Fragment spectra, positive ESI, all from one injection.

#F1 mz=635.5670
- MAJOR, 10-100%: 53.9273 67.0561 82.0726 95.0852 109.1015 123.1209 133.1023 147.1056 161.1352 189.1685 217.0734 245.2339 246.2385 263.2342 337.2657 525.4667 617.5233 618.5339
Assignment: Small ions: 109.1015 C8H13+, 95.0852 C7H11+. No confident formula. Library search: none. Retention 7.4 min.

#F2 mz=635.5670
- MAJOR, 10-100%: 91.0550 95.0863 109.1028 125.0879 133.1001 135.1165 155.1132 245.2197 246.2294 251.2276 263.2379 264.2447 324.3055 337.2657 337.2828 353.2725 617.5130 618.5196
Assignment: Small ions: 135.1165 C10H15+, 95.0863 C7H11+, 91.0550 C7H7+. Often a marker: 91.0550 (benzyl or tropylium); isomers are possible. No confident formula. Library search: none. Retention 7.4 min.

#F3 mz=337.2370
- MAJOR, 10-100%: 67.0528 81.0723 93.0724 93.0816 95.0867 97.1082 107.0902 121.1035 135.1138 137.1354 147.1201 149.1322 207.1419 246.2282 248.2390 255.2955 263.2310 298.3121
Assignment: Best ion formula, uncertain: C20H33O4+. A better scan would help confirm this. Retention 7.4 min.

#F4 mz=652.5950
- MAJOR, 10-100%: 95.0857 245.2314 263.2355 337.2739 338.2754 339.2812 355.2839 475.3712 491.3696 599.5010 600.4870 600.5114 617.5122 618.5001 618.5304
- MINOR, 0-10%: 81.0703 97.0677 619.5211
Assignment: Small ions: 95.0857 C7H11+, 81.0703 C6H9+. No confident formula. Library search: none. Retention 7.4 min.

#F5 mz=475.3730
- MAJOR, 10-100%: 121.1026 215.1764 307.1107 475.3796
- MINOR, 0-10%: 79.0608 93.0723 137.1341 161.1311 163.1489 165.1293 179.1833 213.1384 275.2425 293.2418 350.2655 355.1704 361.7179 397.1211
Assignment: Small ions: 163.1489 C12H19+. No confident formula. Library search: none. Retention 7.4 min.

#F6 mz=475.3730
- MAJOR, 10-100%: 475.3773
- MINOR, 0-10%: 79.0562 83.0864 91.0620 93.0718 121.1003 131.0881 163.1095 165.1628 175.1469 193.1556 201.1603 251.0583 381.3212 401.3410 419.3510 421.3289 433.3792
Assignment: Small ions: 83.0864 C6H11+. No confident formula. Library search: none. Retention 7.5 min.

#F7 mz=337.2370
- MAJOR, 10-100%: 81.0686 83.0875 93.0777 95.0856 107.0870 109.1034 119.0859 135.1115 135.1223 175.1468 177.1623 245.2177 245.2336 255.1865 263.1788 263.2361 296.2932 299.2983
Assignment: Best ion formula, uncertain: C20H33O4+. A better scan would help confirm this. Retention 7.5 min.

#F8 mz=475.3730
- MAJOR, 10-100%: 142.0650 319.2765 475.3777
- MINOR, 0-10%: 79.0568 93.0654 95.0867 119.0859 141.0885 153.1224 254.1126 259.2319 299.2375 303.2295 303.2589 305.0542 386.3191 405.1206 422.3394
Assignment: Small ions: 142.0650 C10H8N+, 119.0859 C9H11+. No confident formula. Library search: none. Retention 7.5 min.

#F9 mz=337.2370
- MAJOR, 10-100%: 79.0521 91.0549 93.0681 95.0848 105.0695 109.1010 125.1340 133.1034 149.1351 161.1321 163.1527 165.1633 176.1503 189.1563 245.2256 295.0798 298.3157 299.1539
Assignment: Best ion formula, uncertain: C20H33O4+. A better scan would help confirm this. Retention 7.5 min.

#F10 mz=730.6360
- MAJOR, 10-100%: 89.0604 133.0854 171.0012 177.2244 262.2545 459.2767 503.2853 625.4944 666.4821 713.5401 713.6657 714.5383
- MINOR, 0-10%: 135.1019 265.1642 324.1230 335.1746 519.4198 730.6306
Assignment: Small ions: 135.1019 C6H15O3+, 89.0604 C4H9O2+. Often a marker: 89.0604 (polyethylene glycol unit); isomers are possible. No confident formula. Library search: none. Retention 7.5 min.

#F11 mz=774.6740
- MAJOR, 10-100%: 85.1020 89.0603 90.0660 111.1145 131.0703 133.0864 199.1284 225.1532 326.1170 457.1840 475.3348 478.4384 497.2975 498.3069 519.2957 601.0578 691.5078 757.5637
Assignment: Small ions: 133.0864 C6H13O3+, 89.0603 C4H9O2+, 85.1020 C6H13+. Often a marker: 133.0864 (polyethylene glycol unit), 89.0603 (polyethylene glycol unit); isomers are possible. No confident formula. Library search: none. Retention 7.5 min.

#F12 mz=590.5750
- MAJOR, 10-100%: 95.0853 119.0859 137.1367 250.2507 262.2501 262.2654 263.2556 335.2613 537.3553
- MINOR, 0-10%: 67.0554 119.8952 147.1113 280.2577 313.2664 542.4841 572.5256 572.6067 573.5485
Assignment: Small ions: 119.0859 C9H11+, 95.0853 C7H11+. No confident formula. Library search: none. Retention 7.5 min.

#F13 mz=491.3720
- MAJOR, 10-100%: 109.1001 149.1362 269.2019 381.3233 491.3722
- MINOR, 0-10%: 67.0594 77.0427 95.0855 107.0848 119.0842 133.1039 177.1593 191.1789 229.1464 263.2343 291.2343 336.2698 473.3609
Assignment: Neutral losses: H2O to 473.3609. Small ions: 95.0855 C7H11+. No confident formula. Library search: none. Retention 7.5 min.

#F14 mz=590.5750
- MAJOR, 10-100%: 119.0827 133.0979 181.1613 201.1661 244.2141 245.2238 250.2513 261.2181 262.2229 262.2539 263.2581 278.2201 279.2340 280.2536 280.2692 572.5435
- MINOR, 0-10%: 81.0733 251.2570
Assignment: No confident formula. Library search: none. Retention 7.5 min.

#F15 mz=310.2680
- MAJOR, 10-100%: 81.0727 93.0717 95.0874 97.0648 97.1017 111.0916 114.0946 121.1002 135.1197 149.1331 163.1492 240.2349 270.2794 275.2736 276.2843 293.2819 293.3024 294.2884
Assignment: Small ions: 97.1017 C7H13+. No confident formula. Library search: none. Retention 7.6 min.

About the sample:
Sample origin: Lecanicillium psalliotae
Mass spectrometer: Xevo TQ MS
Strain: H35
Medium: white rice
Data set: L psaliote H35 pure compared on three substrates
